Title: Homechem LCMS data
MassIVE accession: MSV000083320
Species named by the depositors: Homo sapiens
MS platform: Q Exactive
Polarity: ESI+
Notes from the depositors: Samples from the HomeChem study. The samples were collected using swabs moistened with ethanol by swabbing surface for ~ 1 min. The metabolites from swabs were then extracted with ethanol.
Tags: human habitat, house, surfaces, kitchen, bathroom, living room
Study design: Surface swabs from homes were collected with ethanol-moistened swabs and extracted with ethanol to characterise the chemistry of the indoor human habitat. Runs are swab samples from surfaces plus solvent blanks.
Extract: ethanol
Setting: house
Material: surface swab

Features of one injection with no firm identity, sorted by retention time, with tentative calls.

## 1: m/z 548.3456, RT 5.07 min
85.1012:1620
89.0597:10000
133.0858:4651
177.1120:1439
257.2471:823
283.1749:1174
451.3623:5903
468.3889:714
Tentatively CCCCCCCCCCCCOCCOCCOCCOCCOCCOCCOS(=O)(=O)O or a related isomer (C24H50O10S, [M+NH4]+). Confidence 0.70.
Chance of each structure for C24H50O10S [M+NH4]+: CCCCCCCCCCCCOCCOCCOCCOCCOCCOCCOS(=O)(=O)O, p=0.70; something else, p=0.30
Fragment ions: 85.1012 C6H13+; 89.0597 C4H9O2+; 177.1120 C8H17O4+; 257.2471 C16H33O2+; 283.1749 C12H27O7+; 451.3623 C24H51O7+

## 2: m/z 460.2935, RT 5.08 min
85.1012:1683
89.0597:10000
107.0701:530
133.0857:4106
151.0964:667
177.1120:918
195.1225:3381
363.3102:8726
[M+NH4]+ of C20H42O8S; probably CCCCCCCCCCCCOCCOCCOCCOCCOS(=O)(=O)O or a near isomer. Confidence 0.75.
Chance of each structure for C20H42O8S [M+NH4]+: CCCCCCCCCCCCOCCOCCOCCOCCOS(=O)(=O)O, p=0.75; something else, p=0.25
Fragment ions: 85.1012 C6H13+; 89.0597 C4H9O2+; 107.0701 C4H11O3+; 151.0964 C6H15O4+; 177.1120 C8H17O4+; 195.1225 C8H19O5+; 363.3102 C20H43O5+

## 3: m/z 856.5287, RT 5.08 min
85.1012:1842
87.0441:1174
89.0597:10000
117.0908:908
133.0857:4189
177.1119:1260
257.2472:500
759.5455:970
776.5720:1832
Tentatively CCCCCCCCCCCCOCCOCCOCCOCCOCCOCCOCCOCCOCCOCCOCCOCCOCCOS(=O)(=O)O or a related isomer (C38H78O17S, [M+NH4]+). Confidence 0.53.
Chance of each structure for C38H78O17S [M+NH4]+: CCCCCCCCCCCCOCCOCCOCCOCCOCCOCCOCCOCCOCCOCCOCCOCCOCCOS(=O)(=O)O, p=0.53; something else, p=0.47
Fragment ions: 85.1012 C6H13+; 87.0441 C4H7O2+; 89.0597 C4H9O2+; 117.0908 C6H13O2+; 177.1119 C8H17O4+; 257.2472 C16H33O2+; 759.5455 C38H79O14+

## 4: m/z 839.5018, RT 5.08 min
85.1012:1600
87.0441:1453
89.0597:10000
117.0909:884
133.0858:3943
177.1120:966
By mass alone: 117.0909 C6H13O2+, 89.0597 C4H9O2+, 87.0441 C4H7O2+, 85.1012 C6H13+. Commonly read as 89.0597 (polyethylene glycol unit), though other structures fit.

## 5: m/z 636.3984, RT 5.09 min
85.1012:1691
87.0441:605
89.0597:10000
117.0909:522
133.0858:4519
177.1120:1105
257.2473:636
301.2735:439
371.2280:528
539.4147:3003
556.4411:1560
[M+NH4]+ of C28H58O12S; probably CCCCCCCCCCCCOCCOCCOCCOCCOCCOCCOCCOCCOS(=O)(=O)O or a near isomer. Confidence 0.72.
Chance of each structure for C28H58O12S [M+NH4]+: CCCCCCCCCCCCOCCOCCOCCOCCOCCOCCOCCOCCOS(=O)(=O)O, p=0.72; something else, p=0.28
Fragment ions: 85.1012 C6H13+; 87.0441 C4H7O2+; 89.0597 C4H9O2+; 117.0909 C6H13O2+; 177.1120 C8H17O4+; 257.2473 C16H33O2+; 301.2735 C18H37O3+; 371.2280 C16H35O9+; 539.4147 C28H59O9+

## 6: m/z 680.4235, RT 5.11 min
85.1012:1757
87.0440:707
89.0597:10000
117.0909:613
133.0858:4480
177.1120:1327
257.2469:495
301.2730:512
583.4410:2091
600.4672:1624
Tentatively CCCCCCCCCCCCOCCOCCOCCOCCOCCOCCOCCOCCOCCOS(=O)(=O)O or a related isomer (C30H62O13S, [M+NH4]+). Confidence 0.55.
Chance of each structure for C30H62O13S [M+NH4]+: CCCCCCCCCCCCOCCOCCOCCOCCOCCOCCOCCOCCOCCOS(=O)(=O)O, p=0.55; something else, p=0.45
Fragment ions: 85.1012 C6H13+; 87.0440 C4H7O2+; 89.0597 C4H9O2+; 117.0909 C6H13O2+; 177.1120 C8H17O4+; 257.2469 C16H33O2+; 301.2730 C18H37O3+; 583.4410 C30H63O10+

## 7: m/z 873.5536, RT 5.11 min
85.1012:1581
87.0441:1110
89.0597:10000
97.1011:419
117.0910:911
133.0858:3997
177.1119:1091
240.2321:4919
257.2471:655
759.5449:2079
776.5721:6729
By mass alone: 117.0910 C6H13O2+, 89.0597 C4H9O2+, 87.0441 C4H7O2+, 85.1012 C6H13+. Commonly read as 89.0597 (polyethylene glycol unit), though other structures fit.

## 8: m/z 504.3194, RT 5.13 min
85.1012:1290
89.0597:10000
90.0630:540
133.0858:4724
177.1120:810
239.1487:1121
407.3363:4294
[M+NH4]+ of C22H46O9S; probably C12-alkyl-5-ethoxy-sulfate, CCCCCCCCCCCCOCCOCCOCCOCCOCCOS(=O)(=O)O or a near isomer. Class: Organic sulfuric acids and derivatives. Confidence 0.74.
Chance of each structure for C22H46O9S [M+NH4]+: C12-alkyl-5-ethoxy-sulfate, CCCCCCCCCCCCOCCOCCOCCOCCOCCOS(=O)(=O)O, p=0.74; something else, p=0.26
Fragment ions: 85.1012 C6H13+; 89.0597 C4H9O2+; 177.1120 C8H17O4+; 239.1487 C10H23O6+; 407.3363 C22H47O6+

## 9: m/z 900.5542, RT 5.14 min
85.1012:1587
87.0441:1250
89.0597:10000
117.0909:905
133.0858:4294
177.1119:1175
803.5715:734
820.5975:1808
Tentatively CCCCCCCCCCCCOCCOCCOCCOCCOCCOCCOCCOCCOCCOCCOCCOCCOCCOCCOS(=O)(=O)O or a related isomer (C40H82O18S, [M+NH4]+). Confidence 0.53.
Chance of each structure for C40H82O18S [M+NH4]+: CCCCCCCCCCCCOCCOCCOCCOCCOCCOCCOCCOCCOCCOCCOCCOCCOCCOCCOS(=O)(=O)O, p=0.53; something else, p=0.47
Fragment ions: 85.1012 C6H13+; 87.0441 C4H7O2+; 89.0597 C4H9O2+; 117.0909 C6H13O2+; 177.1119 C8H17O4+; 803.5715 C40H83O15+

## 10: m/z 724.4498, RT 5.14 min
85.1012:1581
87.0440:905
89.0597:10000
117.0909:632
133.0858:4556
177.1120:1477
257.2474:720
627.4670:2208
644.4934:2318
Tentatively CCCCCCCCCCCCOCCOCCOCCOCCOCCOCCOCCOCCOCCOCCOS(=O)(=O)O or a related isomer (C32H66O14S, [M+NH4]+). Confidence 0.66.
Chance of each structure for C32H66O14S [M+NH4]+: CCCCCCCCCCCCOCCOCCOCCOCCOCCOCCOCCOCCOCCOCCOS(=O)(=O)O, p=0.66; something else, p=0.34
Fragment ions: 85.1012 C6H13+; 87.0440 C4H7O2+; 89.0597 C4H9O2+; 117.0909 C6H13O2+; 177.1120 C8H17O4+; 257.2474 C16H33O2+; 627.4670 C32H67O11+

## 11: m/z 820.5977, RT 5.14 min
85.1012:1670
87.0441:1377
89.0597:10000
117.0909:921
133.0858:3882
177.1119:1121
Tentatively CCCCCCCCCCCCOCCOCCOCCOCCOCCOCCOCCOCCOCCOCCOCCOCCOCCOCCO or a related isomer (C40H82O15, [M+NH4]+). Class: Organooxygen compounds. Confidence 0.56.
Chance of each structure for C40H82O15 [M+NH4]+: CCCCCCCCCCCCOCCOCCOCCOCCOCCOCCOCCOCCOCCOCCOCCOCCOCCOCCO, p=0.56; something else, p=0.44
Fragment ions: 85.1012 C6H13+; 87.0441 C4H7O2+; 89.0597 C4H9O2+; 117.0909 C6H13O2+; 177.1119 C8H17O4+

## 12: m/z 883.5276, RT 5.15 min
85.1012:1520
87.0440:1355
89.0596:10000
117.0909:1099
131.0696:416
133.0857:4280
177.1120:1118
Tentative composition C40H83O18S+. Another ion of the same compound would help confirm this. Confidence 0.73.
Fragment ions: 85.1012 C6H13+; 87.0440 C4H7O2+; 89.0596 C4H9O2+; 117.0909 C6H13O2+; 131.0696 C6H11O3+; 177.1120 C8H17O4+

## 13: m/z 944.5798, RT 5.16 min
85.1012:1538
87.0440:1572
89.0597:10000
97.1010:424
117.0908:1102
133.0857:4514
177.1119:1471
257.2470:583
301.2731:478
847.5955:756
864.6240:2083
Losses from the precursor: SO3 to 864.6240. By mass alone: 117.0908 C6H13O2+, 89.0597 C4H9O2+, 87.0440 C4H7O2+, 85.1012 C6H13+. Commonly read as 89.0597 (polyethylene glycol unit), though other structures fit.

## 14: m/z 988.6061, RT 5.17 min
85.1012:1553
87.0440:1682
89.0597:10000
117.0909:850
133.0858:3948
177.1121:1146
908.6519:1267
By mass alone: 117.0909 C6H13O2+, 89.0597 C4H9O2+, 87.0440 C4H7O2+, 85.1012 C6H13+. Commonly read as 89.0597 (polyethylene glycol unit), though other structures fit.

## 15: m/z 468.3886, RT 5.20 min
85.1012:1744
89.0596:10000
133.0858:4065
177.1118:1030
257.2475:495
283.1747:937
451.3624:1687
Likely formula C24H50O7 ([M+NH4]+, ion C24H54NO7+). Class: Organooxygen compounds. Confidence 0.82.
Chance of each structure for C24H50O7 [M+NH4]+: Hexaethylene glycol monododecyl ether, CCCCCCCCCCCCOCCOCCOCCOCCOCCOCCO, p=0.38; CCCCCCCCCCC(C)OCCOCCOCCOCCOCCOCCO (in silico), p=0.05; something else, p=0.57
Fragment ions: 85.1012 C6H13+; 257.2475 C16H33O2+; 283.1747 C12H27O7+; 451.3624 C24H51O7+

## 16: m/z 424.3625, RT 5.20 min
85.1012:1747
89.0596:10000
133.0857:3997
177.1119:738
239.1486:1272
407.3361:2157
[M+NH4]+ of C22H46O6; probably Laureth-5, CCCCCCCCCCCCOCCOCCOCCOCCOCCO or a near isomer. Class: Organooxygen compounds. Confidence 0.82.
Chance of each structure for C22H46O6 [M+NH4]+: Laureth-5, CCCCCCCCCCCCOCCOCCOCCOCCOCCO, p=0.82; something else, p=0.18
Fragment ions: 85.1012 C6H13+; 239.1486 C10H23O6+; 407.3361 C22H47O6+
